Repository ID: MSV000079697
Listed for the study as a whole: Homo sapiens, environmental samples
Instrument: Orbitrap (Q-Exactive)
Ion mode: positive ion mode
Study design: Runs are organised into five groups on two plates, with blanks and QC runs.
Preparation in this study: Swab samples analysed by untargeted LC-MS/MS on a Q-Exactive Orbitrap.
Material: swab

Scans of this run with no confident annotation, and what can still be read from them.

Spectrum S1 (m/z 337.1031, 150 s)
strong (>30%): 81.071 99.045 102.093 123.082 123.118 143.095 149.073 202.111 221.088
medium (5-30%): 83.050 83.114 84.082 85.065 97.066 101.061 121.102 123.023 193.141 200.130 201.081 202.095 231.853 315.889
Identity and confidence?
Small ions: 121.102 C9H13+, 97.066 C6H9O+, 85.065 C5H9O+, 84.082 C5H10N+. Formula: undetermined. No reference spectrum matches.

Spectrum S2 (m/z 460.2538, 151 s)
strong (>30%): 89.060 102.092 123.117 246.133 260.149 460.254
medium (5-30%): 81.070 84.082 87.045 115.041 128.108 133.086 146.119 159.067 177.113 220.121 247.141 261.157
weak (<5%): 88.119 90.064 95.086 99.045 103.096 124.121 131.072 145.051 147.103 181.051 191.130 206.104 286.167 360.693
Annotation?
C22H38NO9+; most likely C22H37NO9 as [M+H]+. No structure assigned. This scan alone may not settle the call.
Ranked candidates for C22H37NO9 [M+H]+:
COC(=O)CCC(=O)OCCOC(=O)CCC(=O)OCCN1C(C)(C)CC(O)CC1(C)C (in silico) (13%)
other (87%)
Assigned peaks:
81.070 C6H9+
84.082 C5H10N+
87.045 C4H7O2+
89.060 C4H9O2+
102.092 C5H12NO+
128.108 C7H14NO+
133.086 C6H13O3+
147.103 C7H15O3+
177.113 C8H17O4+
206.104 C8H16NO5+
246.133 C11H20NO5+
460.254 precursor

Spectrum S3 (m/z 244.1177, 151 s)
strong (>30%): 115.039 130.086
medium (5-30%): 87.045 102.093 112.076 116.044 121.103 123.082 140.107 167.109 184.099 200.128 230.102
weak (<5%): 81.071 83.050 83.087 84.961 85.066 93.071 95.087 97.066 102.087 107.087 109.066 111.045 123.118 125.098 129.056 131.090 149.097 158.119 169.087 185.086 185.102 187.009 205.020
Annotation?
Ion formula probably C11H18NO5+.
Ranked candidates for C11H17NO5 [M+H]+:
COC(=O)CCC(=O)N1C(=O)OCC1C(C)C (16%)
other (84%)
Assigned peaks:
87.045 C4H7O2+ (C7H11NO3 lost)
112.076 C6H10NO+ (C5H8O4 lost)
115.039 C5H7O3+ (C6H11NO2 lost)
121.103 C9H13+ (C2H5NO5 lost)
130.086 C6H12NO2+ (C5H6O3 lost)
140.107 C8H14NO+ (C3H4O4 lost)
200.128 C10H18NO3+ (CO2 lost)

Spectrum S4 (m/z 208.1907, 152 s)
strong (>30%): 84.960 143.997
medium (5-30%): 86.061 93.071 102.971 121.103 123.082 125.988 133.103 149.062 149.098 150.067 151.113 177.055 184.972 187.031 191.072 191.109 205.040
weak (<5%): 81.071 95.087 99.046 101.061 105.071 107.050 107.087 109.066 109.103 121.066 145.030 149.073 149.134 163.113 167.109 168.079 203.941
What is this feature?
Ion formula probably C10H26NO3+. This spectrum alone may not be enough to confirm it. Some main peaks are unassigned, so the spectrum may be mixed.

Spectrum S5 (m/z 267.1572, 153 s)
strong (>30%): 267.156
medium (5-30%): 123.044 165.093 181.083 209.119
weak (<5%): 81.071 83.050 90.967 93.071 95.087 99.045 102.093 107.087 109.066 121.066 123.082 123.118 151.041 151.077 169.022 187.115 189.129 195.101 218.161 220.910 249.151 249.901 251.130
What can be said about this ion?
[M+Na]+ of C13H24O4; a weak lead is Brassylic acid, O=C(O)CCCCCCCCCCCC(=O)O or something close to it. This scan alone may not settle the call.
Ranked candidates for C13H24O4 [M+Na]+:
Brassylic acid, O=C(O)CCCCCCCCCCCC(=O)O (51%)
other (49%)
Assigned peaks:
81.071 C6H9+ (C7H15NaO4 lost)
83.050 C5H7O+ (C8H17NaO3 lost)
93.071 C7H9+ (C6H15NaO4 lost)
95.087 C7H11+ (C6H13NaO4 lost)
99.045 C5H7O2+ (C8H17NaO2 lost)
107.087 C8H11+ (C5H13NaO4 lost)
109.066 C7H9O+ (C6H15NaO3 lost)
121.066 C8H9O+ (C5H15NaO3 lost)
123.044 C7H7O2+ (C6H17NaO2 lost)
181.083 C8H14NaO3+ (C5H10O lost)
189.129 C13H17O+ (H7NaO3 lost)
267.156 precursor

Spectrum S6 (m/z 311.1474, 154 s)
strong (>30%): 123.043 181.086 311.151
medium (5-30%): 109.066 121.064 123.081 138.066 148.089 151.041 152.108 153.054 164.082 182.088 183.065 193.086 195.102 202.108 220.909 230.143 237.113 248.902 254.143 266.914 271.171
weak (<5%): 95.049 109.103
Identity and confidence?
Small ions: 152.108 C9H14NO+, 138.066 C6H8N3O+, 123.081 C8H11O+. Formula: undetermined. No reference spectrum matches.

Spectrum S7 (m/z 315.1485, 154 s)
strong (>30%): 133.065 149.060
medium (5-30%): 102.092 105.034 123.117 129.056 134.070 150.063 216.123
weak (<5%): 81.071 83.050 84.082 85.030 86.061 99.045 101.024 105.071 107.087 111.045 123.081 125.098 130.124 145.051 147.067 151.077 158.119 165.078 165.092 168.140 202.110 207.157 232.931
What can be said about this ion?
Small ions: 102.092 C5H12NO+. Candidate ion formulas, none certain: C13H23N4O3S+ (score 0.38, explains 73%). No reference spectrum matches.

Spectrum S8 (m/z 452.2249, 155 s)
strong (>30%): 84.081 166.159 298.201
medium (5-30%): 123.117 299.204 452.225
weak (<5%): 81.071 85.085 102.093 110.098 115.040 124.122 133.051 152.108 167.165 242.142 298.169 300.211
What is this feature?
Tentatively COC(=O)CCC(=O)OCCN1C(C)(C)CC(OC(=O)CCC(=O)OC)CC1(C)C (C21H35NO8, [M+Na]+).
Ranked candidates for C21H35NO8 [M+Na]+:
COC(=O)CCC(=O)OCCN1C(C)(C)CC(OC(=O)CCC(=O)OC)CC1(C)C (52%)
other (48%)
Assigned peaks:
84.081 C5H10N+
166.159 C11H20N+
452.225 precursor
